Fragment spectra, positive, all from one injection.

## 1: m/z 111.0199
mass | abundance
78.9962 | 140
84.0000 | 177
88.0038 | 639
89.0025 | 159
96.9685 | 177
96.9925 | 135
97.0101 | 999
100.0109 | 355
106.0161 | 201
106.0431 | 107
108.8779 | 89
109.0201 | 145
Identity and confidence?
Ion formula probably C2H8O3P+. A better scan would help confirm this. Some main peaks are unassigned, so the spectrum may be mixed. Retention 763 s.

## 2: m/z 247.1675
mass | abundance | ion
107.9654 | 167 | 
124.0871 | 999 | C6H10N3+
147.0925 | 89 | 
148.0883 | 156 | 
152.0776 | 85 | 
155.1064 | 67 | 
172.8770 | 71 | 
206.1208 | 89 | 
206.1417 | 108 | 
222.8668 | 67 | 
230.1304 | 115 | 
232.8498 | 63 | 
235.8925 | 93 | 
240.8709 | 104 | 
What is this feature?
Ion formula probably C12H19N6+. A better scan would help confirm this. Estimated probability 0.88. Retention 756 s.

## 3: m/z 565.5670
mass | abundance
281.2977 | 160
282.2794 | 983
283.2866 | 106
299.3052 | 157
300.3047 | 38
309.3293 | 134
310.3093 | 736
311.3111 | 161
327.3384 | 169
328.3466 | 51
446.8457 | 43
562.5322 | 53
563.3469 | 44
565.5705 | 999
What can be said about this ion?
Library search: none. Ranked ion formulas (unconfirmed): C36H73N2O2+ (score 0.36, explains 43%). Retention 760 s.

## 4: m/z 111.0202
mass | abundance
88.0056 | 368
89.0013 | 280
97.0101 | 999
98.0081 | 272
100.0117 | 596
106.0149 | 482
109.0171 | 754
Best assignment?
The ion is C2H8O3P+. A better scan would help confirm this. Some main peaks are unassigned, so the spectrum may be mixed. Retention 761 s.

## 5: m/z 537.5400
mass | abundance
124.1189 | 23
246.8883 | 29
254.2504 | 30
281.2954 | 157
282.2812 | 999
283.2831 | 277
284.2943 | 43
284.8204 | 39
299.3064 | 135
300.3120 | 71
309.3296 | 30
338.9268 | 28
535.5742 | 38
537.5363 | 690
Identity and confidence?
Ion formula probably C34H69N2O2+. Retention 753 s.

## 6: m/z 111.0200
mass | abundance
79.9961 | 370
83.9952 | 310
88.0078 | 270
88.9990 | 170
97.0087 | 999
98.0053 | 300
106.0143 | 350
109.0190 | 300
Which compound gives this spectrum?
Ion formula probably C2H8O3P+. A better scan would help confirm this. Some main peaks are unassigned, so the spectrum may be mixed. Retention 764 s.

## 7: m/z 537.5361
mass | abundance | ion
181.0877 | 14 | 
192.7926 | 13 | 
281.2947 | 176 | C18H37N2+
282.2786 | 999 | C18H36NO+
283.2828 | 136 | 
284.2860 | 57 | 
299.3040 | 175 | C18H39N2O+
300.3134 | 36 | 
310.3112 | 19 | 
402.8723 | 15 | 
519.5122 | 16 | 
535.3969 | 15 | 
535.5535 | 18 | 
537.5366 | 942 | precursor
Identity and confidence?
Tentatively N-[2-(hexadecanoylamino)ethyl]hexadecanamide, CCCCCCCCCCCCCCCC(=O)NCCNC(=O)CCCCCCCCCCCCCCC or a related isomer (C34H68N2O2, [M+H]+). Class: Fatty Acyls. Estimated probability 0.67. Retention 755 s.
Ranked candidates for C34H68N2O2 [M+H]+: N-[2-(hexadecanoylamino)ethyl]hexadecanamide, CCCCCCCCCCCCCCCC(=O)NCCNC(=O)CCCCCCCCCCCCCCC (0.67) | other (0.33)

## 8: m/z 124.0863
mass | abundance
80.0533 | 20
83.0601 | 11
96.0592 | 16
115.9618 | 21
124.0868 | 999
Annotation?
Ion formula probably C6H10N3+. Retention 750 s.

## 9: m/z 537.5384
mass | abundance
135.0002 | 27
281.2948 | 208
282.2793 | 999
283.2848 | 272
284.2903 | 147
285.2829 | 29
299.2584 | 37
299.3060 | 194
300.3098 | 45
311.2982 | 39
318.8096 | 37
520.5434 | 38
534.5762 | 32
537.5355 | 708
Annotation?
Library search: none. Ranked ion formulas (unconfirmed): C34H69N2O2+ (score 0.13, explains 47%). Retention 752 s.

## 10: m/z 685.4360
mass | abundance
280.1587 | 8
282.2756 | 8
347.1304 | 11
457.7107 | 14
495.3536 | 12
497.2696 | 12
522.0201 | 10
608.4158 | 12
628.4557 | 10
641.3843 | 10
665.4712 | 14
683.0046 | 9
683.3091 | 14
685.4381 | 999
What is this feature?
The ion is C42H63NaO4P+. This ion alone may not settle the call. Retention 752 s.

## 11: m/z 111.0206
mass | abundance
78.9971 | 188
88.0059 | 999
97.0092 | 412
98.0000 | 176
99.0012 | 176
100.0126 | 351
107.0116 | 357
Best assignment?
The ion is C2H8O3P+. A better scan would help confirm this. Some main peaks are unassigned, so the spectrum may be mixed. Retention 750 s.

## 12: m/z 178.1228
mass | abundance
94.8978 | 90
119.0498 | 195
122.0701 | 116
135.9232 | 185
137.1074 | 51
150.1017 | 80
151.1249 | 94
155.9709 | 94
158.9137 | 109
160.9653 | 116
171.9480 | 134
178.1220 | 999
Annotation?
Ion formula probably C11H16NO+. Retention 768 s.

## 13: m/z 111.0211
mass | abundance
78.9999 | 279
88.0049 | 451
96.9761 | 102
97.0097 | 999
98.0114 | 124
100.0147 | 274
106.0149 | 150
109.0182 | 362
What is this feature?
Ion formula probably C2H8O3P+. A better scan would help confirm this. Some main peaks are unassigned, so the spectrum may be mixed. Retention 758 s.

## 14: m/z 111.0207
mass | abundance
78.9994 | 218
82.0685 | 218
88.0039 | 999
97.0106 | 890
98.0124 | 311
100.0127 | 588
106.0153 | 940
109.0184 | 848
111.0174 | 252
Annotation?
Ion formula probably C2H8O3P+. A better scan would help confirm this. Some main peaks are unassigned, so the spectrum may be mixed. Retention 765 s.

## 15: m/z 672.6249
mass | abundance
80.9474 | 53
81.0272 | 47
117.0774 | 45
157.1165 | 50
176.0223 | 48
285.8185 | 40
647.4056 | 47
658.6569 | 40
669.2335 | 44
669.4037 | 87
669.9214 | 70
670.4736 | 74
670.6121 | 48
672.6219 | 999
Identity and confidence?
Ion formula probably C42H83NNaO3+. This ion alone may not settle the call. Retention 763 s.

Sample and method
Mass spectrometer: maXis
Run type: blank
Data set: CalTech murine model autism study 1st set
